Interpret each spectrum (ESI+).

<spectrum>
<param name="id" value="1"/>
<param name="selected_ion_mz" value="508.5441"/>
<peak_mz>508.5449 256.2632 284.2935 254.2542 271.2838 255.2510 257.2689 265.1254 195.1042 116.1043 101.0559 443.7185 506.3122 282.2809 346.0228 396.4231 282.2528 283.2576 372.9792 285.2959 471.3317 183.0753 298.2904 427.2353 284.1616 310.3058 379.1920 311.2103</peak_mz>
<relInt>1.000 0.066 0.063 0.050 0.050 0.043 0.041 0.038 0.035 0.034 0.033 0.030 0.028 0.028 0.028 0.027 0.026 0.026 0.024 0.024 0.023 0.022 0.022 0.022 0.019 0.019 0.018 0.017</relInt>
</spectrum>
Tentative composition C34H70NO+. It comes off at 587 s.

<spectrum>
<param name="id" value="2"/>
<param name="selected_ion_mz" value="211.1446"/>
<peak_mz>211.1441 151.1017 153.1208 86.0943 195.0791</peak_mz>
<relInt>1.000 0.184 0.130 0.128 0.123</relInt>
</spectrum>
Tentative composition C11H19N2O2+. This scan alone may not settle the call. It comes off at 580 s.

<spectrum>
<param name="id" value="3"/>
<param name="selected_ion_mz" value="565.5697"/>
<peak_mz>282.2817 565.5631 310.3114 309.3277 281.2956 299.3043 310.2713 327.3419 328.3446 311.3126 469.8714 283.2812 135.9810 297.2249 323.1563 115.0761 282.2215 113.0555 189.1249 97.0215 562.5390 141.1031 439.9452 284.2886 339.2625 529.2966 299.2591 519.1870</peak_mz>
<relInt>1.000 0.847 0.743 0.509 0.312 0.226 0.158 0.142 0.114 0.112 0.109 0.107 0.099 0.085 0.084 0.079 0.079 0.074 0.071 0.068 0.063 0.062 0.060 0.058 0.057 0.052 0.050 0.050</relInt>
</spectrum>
Likely N-[2-(hexadecanoylamino)ethyl]octadecanamide, CCCCCCCCCCCCCCCCCC(=O)NCCNC(=O)CCCCCCCCCCCCCCC or a close isomer (C36H72N2O2, [M+H]+). (p = 0.71). It comes off at 584 s.
Annotated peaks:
  565.5631: precursor
  310.3114: C20H40NO+
  310.2713: C19H36NO2+
  309.3277: C20H41N2+
  299.3043: C18H39N2O+
  282.2817: C18H36NO+
  281.2956: C18H37N2+
  189.1249: C13H17O+
  141.1031: C7H13N2O+
  115.0761: C6H11O2+
Chance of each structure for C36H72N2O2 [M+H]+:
  71% N-[2-(hexadecanoylamino)ethyl]octadecanamide, CCCCCCCCCCCCCCCCCC(=O)NCCNC(=O)CCCCCCCCCCCCCCC
  29% not listed

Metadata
Organism or sample type: Staphylococcus epidermidis
Mass spectrometer: maXis
Study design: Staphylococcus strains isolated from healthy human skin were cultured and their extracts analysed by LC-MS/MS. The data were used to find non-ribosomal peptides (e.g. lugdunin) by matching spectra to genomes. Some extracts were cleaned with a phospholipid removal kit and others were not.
Medium: Tryptic Soy Broth
Setting: healthy human skin isolate
Extract: methanol
Material: bacterial culture supernatant extract
Project: Staphylococcus healthy skin isolates
Repository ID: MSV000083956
